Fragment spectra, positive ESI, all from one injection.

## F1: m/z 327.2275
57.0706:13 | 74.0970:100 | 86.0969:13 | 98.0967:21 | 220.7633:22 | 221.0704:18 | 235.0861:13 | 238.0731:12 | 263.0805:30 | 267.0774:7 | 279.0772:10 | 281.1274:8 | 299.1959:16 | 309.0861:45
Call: Mass differences fit C2H4 to 299.1959. Small ions: 98.0967 C6H12N+, 86.0969 C5H12N+. Formula: undetermined. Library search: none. It comes off at 3.6 min.

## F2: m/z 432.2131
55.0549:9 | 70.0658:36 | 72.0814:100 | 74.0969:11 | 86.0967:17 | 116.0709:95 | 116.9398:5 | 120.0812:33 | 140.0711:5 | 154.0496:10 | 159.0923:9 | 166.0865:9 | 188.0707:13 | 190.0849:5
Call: Best ion formula, uncertain: C22H30N3O6+. It comes off at 3.6 min.
Peak assignments: 55.0549 = C4H7+; 70.0658 = C4H8N+; 72.0814 = C4H10N+; 74.0969 = C4H12N+; 86.0967 = C5H12N+; 116.0709 = C5H10NO2+; 120.0812 = C8H10N+; 140.0711 = C7H10NO2+; 154.0496 = C7H8NO3+; 159.0923 = C10H11N2+; 166.0865 = C9H12NO2+; 188.0707 = C11H10NO2+

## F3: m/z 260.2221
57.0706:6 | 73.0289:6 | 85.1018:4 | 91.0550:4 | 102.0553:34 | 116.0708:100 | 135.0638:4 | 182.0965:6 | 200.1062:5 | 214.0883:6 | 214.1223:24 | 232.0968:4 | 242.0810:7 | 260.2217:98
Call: Ion C14H30NO3+, likely [M+H]+ of C14H29NO3; structure open. It comes off at 3.7 min.
Peak assignments: 57.0706 = C4H9+; 73.0289 = C3H5O2+ (C11H25NO lost); 85.1018 = C6H13+ (C8H17NO3 lost); 102.0553 = C4H8NO2+ (C10H22O lost); 116.0708 = C5H10NO2+ (C9H20O lost); 260.2217 = C14H30NO3+ (precursor)

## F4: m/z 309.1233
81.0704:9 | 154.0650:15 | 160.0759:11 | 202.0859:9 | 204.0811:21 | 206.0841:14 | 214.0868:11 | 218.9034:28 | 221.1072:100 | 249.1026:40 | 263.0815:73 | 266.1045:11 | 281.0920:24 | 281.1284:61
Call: Ion C18H17N2O3+, likely [M+H]+ of C18H16N2O3; structure open. It comes off at 3.7 min.
Peak assignments: 81.0704 = C6H9+; 154.0650 = C11H8N+ (C7H9NO3 lost); 160.0759 = C10H10NO+ (C8H7NO2 lost); 202.0859 = C12H12NO2+ (C6H5NO lost); 204.0811 = C15H10N+ (C3H7NO3 lost); 206.0841 = C14H10N2+•; 214.0868 = C13H12NO2+ (C5H5NO lost); 221.1072 = C15H13N2+ (C3H4O3 lost); 249.1026 = C16H13N2O+ (C2H4O2 lost); 263.0815 = C16H11N2O2+ (C2H6O lost); 266.1045 = C16H14N2O2+•; 281.0920 = C16H13N2O3+ (C2H4 lost); 281.1284 = C17H17N2O2+ (CO lost)

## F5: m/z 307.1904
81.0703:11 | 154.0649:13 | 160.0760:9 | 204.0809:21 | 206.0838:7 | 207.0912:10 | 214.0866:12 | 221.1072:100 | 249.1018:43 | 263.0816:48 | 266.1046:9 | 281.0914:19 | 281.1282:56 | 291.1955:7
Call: Likely calcium adduct ion: CaC12H31N2O4+. It comes off at 3.7 min.

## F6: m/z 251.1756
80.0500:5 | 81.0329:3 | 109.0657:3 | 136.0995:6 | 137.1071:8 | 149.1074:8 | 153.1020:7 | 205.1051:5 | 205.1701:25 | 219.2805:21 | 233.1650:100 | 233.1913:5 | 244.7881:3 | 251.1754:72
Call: Ion C14H23N2O2+, likely [M+H]+ of C14H22N2O2; structure open. It comes off at 3.8 min.
Peak assignments: 80.0500 = C5H6N+ (C9H17NO2 lost); 137.1071 = C8H13N2+ (C6H10O2 lost); 149.1074 = C9H13N2+ (C5H10O2 lost); 153.1020 = C8H13N2O+ (C6H10O lost); 205.1701 = C13H21N2+ (CH2O2 lost); 233.1650 = C14H21N2O+ (H2O lost); 251.1754 = C14H23N2O2+ (precursor)

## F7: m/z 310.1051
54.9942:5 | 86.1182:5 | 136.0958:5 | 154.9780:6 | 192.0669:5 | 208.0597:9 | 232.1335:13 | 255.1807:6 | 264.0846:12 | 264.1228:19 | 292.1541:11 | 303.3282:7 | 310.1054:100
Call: Composition C16H17NNaO4+; not identified further. Another ion of the same compound would help confirm this. It comes off at 3.8 min.

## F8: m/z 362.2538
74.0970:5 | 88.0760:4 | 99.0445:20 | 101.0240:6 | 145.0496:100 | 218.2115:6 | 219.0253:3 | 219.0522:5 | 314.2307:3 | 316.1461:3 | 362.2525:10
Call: Best ion formula, uncertain: C18H36NO6+. It comes off at 3.8 min.
Peak assignments: 74.0970 = C4H12N+; 88.0760 = C4H10NO+; 99.0445 = C5H7O2+; 101.0240 = C4H5O3+; 145.0496 = C6H9O4+; 218.2115 = C12H28NO2+ (C6H8O4 lost); 362.2525 = C18H36NO6+ (precursor)

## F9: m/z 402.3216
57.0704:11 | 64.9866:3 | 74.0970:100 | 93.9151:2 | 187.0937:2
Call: Best ion formula, uncertain: C22H44NO5+. It comes off at 3.9 min.
Peak assignments: 57.0704 = C4H9+; 74.0970 = C4H12N+

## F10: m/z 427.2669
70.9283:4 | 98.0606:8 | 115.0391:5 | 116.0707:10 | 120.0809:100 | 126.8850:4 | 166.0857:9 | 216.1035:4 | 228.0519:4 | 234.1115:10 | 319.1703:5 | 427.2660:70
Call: Small ions: 120.0809 C8H10N+, 116.0707 C5H10NO2+, 115.0391 C5H7O3+, 98.0606 C5H8NO+. Often a marker: 120.0809 (phenylalanine immonium); isomers are possible. Formula: undetermined. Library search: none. It comes off at 3.9 min.

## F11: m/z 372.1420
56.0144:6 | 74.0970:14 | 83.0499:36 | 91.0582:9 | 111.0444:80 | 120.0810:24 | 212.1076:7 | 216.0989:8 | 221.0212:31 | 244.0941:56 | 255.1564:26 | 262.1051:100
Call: Small ions: 120.0810 C8H10N+, 111.0444 C6H7O2+. Often a marker: 120.0810 (phenylalanine immonium); isomers are possible. Formula: undetermined. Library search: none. It comes off at 3.9 min.

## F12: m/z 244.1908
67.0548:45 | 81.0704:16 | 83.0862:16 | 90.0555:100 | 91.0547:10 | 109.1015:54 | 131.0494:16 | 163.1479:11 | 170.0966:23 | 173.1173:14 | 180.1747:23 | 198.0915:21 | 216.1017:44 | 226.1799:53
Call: Tentatively the lipid FA 10:0 amide of alanine (C13H25NO3, [M+H]+). It comes off at 4.0 min.
Peak assignments: 67.0548 = C5H7+ (C8H19NO3 lost); 81.0704 = C6H9+ (C7H17NO3 lost); 83.0862 = C6H11+ (C7H15NO3 lost); 90.0555 = C3H8NO2+ (C10H18O lost); 91.0547 = C7H7+ (C6H19NO3 lost); 109.1015 = C8H13+ (C5H13NO3 lost); 163.1479 = C12H19+ (CH7NO3 lost); 173.1173 = C9H17O3+ (C4H9N lost); 180.1747 = C12H22N+ (CH2O2 + H2O lost); 226.1799 = C13H24NO2+ (H2O lost)

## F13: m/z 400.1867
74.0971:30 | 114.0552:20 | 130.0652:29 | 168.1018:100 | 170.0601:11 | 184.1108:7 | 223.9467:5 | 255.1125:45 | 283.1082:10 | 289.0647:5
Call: Best ion formula, uncertain: C21H26N3O5+. It comes off at 4.1 min.
Peak assignments: 74.0971 = C4H12N+; 114.0552 = C5H8NO2+; 130.0652 = C9H8N+; 168.1018 = C9H14NO2+; 170.0601 = C11H8NO+; 255.1125 = C15H15N2O2+ (C6H11NO3 lost); 283.1082 = C16H15N2O3+ (C5H11NO2 lost)

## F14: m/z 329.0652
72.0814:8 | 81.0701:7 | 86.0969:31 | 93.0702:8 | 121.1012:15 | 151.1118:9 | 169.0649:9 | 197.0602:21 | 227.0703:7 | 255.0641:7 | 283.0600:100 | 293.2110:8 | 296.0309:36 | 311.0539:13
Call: Mass differences fit CH2O2 to 283.0600. Small ions: 121.1012 C9H13+, 93.0702 C7H9+, 86.0969 C5H12N+, 81.0701 C6H9+. Often a marker: 86.0969 (leucine or isoleucine immonium); isomers are possible. Ranked ion formulas (unconfirmed): C9H17N2O9S+ (62% of fragment height). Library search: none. It comes off at 4.1 min.

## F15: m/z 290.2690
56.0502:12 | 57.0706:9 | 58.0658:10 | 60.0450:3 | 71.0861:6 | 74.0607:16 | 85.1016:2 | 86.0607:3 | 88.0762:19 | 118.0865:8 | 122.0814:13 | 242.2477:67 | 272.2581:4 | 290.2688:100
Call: Ion C16H36NO3+, likely [M+H]+ of C16H35NO3; structure open. It comes off at 4.2 min.
Candidates for C16H35NO3 [M+H]+, with the chance of each: N,N-bis(2-hydroxyethyl)dodecan-1-amine oxide, CCCCCCCCCCCC[N+]([O-])(CCO)CCO, p=0.49; not listed, p=0.51
Peak assignments: 56.0502 = C3H6N+; 57.0706 = C4H9+; 58.0658 = C3H8N+; 60.0450 = C2H6NO+; 71.0861 = C5H11+; 74.0607 = C3H8NO+; 88.0762 = C4H10NO+; 118.0865 = C5H12NO2+ (C11H24O lost); 122.0814 = C4H12NO3+ (C12H24 lost); 242.2477 = C15H32NO+ (CH4O2 lost); 272.2581 = C16H34NO2+ (H2O lost); 290.2688 = C16H36NO3+ (precursor)

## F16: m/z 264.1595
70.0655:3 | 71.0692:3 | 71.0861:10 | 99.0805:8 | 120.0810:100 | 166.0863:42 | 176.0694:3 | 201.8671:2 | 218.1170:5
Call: Tentatively 2-(4-methylpentanoylamino)-3-phenylpropanoic acid, CC(C)CCC(=O)NC(Cc1ccccc1)C(=O)O or a related isomer (C15H21NO3, [M+H]+). Likely class: Carboxylic acids and derivatives. It comes off at 4.2 min.
Candidates for C15H21NO3 [M+H]+, with the chance of each: Phe-C6:0, CCCCCC(=O)NC(Cc1ccccc1)C(=O)O, p=0.10; 2-(4-methylpentanoylamino)-3-phenylpropanoic acid, CC(C)CCC(=O)NC(Cc1ccccc1)C(=O)O, p=0.07; not listed, p=0.83
Peak assignments: 71.0861 = C5H11+ (C10H11NO3 lost); 99.0805 = C6H11O+ (C9H11NO2 lost); 120.0810 = C8H10N+ (C7H12O3 lost); 166.0863 = C9H12NO2+ (C6H10O lost); 218.1170 = C13H16NO2+ (C2H6O lost)

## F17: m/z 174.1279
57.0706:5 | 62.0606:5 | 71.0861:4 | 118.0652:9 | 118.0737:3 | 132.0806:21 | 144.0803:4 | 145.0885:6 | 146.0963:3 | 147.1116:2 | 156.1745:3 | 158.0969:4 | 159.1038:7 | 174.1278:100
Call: [M+H]+ of C12H15N, probably 2,2,4-Trimethyl-1,2-dihydroquinoline, CC1=CC(C)(C)Nc2ccccc21. It comes off at 4.3 min.
Candidates for C12H15N [M+H]+, with the chance of each: 2,2,4-Trimethyl-1,2-dihydroquinoline, CC1=CC(C)(C)Nc2ccccc21, p=0.84; not listed, p=0.16
Peak assignments: 57.0706 = C4H9+ (C8H7N lost); 71.0861 = C5H11+ (C7H5N lost); 118.0652 = C8H8N+ (C4H8 lost); 132.0806 = C9H10N+ (C3H6 lost); 144.0803 = C10H10N+ (C2H6 lost); 145.0885 = C10H11N+•; 146.0963 = C10H12N+ (C2H4 lost); 158.0969 = C11H12N+ (CH4 lost); 159.1038 = C11H13N+•; 174.1278 = C12H16N+ (precursor)

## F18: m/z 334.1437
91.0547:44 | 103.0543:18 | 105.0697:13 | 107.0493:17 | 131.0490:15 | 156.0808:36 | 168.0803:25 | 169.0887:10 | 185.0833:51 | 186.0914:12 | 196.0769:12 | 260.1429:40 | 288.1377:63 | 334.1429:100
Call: Ion C21H20NO3+, likely [M+H]+ of C21H19NO3; structure open. It comes off at 4.3 min.
Peak assignments: 91.0547 = C7H7+; 103.0543 = C8H7+; 105.0697 = C8H9+; 107.0493 = C7H7O+; 131.0490 = C9H7O+; 156.0808 = C11H10N+ (C10H10O3 lost); 168.0803 = C12H10N+ (C9H10O3 lost); 169.0887 = C12H11N+•; 185.0833 = C12H11NO+•; 186.0914 = C12H12NO+ (C9H8O2 lost); 196.0769 = C13H10NO+ (C8H10O2 lost); 260.1429 = C19H18N+ (C2H2O3 lost); 334.1429 = C21H20NO3+ (precursor)

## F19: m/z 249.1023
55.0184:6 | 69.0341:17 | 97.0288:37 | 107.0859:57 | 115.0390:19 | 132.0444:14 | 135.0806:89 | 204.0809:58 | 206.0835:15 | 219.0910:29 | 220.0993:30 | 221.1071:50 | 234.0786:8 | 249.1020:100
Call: Ion C16H13N2O+, likely [M+H]+ of C16H12N2O; structure open. It comes off at 4.3 min.

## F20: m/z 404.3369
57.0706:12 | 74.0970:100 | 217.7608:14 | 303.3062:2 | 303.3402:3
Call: Best ion formula, uncertain: C22H46NO5+. It comes off at 4.3 min.
Peak assignments: 57.0706 = C4H9+; 74.0970 = C4H12N+

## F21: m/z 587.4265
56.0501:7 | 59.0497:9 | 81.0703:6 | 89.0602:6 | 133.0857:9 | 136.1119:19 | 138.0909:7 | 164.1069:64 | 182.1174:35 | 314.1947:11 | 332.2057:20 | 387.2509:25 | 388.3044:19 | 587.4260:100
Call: Small ions: 164.1069 C10H14NO+, 136.1119 C9H14N+, 133.0857 C6H13O3+, 89.0602 C4H9O2+, 81.0703 C6H9+. Formula: undetermined. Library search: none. It comes off at 4.3 min.

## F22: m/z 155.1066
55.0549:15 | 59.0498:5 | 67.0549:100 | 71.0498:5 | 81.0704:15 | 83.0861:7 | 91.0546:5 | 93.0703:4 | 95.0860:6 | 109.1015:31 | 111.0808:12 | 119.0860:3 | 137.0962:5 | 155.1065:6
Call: Ion C9H15O2+, likely [M+H]+ of C9H14O2; structure open. It comes off at 4.3 min.
Peak assignments: 55.0549 = C4H7+ (C5H8O2 lost); 59.0498 = C3H7O+ (C6H8O lost); 67.0549 = C5H7+ (C4H8O2 lost); 71.0498 = C4H7O+ (C5H8O lost); 81.0704 = C6H9+ (C3H6O2 lost); 83.0861 = C6H11+ (C3H4O2 lost); 91.0546 = C7H7+ (C2H8O2 lost); 95.0860 = C7H11+ (C2H4O2 lost); 109.1015 = C8H13+ (CH2O2 lost); 111.0808 = C7H11O+ (C2H4O lost); 137.0962 = C9H13O+ (H2O lost); 155.1065 = C9H15O2+ (precursor)

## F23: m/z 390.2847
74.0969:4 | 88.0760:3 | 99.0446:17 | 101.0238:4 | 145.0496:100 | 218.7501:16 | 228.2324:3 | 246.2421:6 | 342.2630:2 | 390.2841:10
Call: Best ion formula, uncertain: C20H40NO6+. Another ion of the same compound would help confirm this. It comes off at 4.3 min.
Peak assignments: 99.0446 = C5H7O2+; 101.0238 = C4H5O3+; 145.0496 = C6H9O4+; 390.2841 = C20H40NO6+ (precursor)

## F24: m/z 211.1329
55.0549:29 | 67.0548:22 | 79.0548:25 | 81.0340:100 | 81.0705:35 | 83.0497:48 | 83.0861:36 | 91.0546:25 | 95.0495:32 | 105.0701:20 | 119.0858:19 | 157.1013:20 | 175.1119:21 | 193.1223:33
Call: Mass differences fit H2O to 193.1223, 2 H2O to 175.1119, 3 H2O to 157.1013. Small ions: 119.0858 C9H11+, 105.0701 C8H9+, 95.0495 C6H7O+, 91.0546 C7H7+, 83.0861 C6H11+, 83.0497 C5H7O+, 81.0705 C6H9+, 81.0340 C5H5O+, 79.0548 C6H7+. Often a marker: 91.0546 (benzyl or tropylium); isomers are possible. Formula: undetermined. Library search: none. It comes off at 4.4 min.

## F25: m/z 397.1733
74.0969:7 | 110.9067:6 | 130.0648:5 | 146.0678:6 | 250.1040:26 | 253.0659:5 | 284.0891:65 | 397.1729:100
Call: Best ion formula, uncertain: C20H26N2NaO5+. A better scan would help confirm this. It comes off at 4.4 min.
Peak assignments: 74.0969 = C4H12N+; 130.0648 = C9H8N+; 284.0891 = C14H15NNaO4+ (C6H11NO lost); 397.1729 = C20H26N2NaO5+ (precursor)

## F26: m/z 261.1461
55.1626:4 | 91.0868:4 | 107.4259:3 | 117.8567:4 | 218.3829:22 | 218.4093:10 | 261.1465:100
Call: Composition C14H22NaO3+; not identified further. Another ion of the same compound would help confirm this. It comes off at 4.4 min.

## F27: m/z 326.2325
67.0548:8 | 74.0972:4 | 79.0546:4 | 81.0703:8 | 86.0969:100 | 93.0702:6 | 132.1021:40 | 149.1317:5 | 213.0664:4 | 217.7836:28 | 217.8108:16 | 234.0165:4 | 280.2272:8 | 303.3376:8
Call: Ion C18H32NO4+, likely [M+H]+ of C18H31NO4; structure open. It comes off at 4.5 min.
Peak assignments: 67.0548 = C5H7+; 81.0703 = C6H9+; 86.0969 = C5H12N+; 93.0702 = C7H9+; 132.1021 = C6H14NO2+ (C12H18O2 lost); 280.2272 = C17H30NO2+ (CH2O2 lost)

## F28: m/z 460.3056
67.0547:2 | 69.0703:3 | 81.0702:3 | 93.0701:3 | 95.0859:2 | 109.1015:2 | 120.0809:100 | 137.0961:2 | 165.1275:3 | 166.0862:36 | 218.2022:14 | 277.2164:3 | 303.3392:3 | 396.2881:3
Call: Ion C27H42NO5+, likely [M+H]+ of C27H41NO5; structure open. Likely class: Carboxylic acids and derivatives. It comes off at 4.5 min.
Peak assignments: 120.0809 = C8H10N+; 166.0862 = C9H12NO2+

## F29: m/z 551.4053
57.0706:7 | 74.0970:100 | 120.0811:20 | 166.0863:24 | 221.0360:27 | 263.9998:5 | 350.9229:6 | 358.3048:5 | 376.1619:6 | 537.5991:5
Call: Small ions: 120.0811 C8H10N+, 74.0970 C4H12N+. Often a marker: 120.0811 (phenylalanine immonium); isomers are possible. Formula: undetermined. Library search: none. It comes off at 4.5 min.

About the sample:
Organisms in the study include: Botrytis cinerea, Bacillus subtilis
Acquired on: Q Exactive HF
Method: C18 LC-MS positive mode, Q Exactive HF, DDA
Study: Botrytis-Bacillus - Interaction
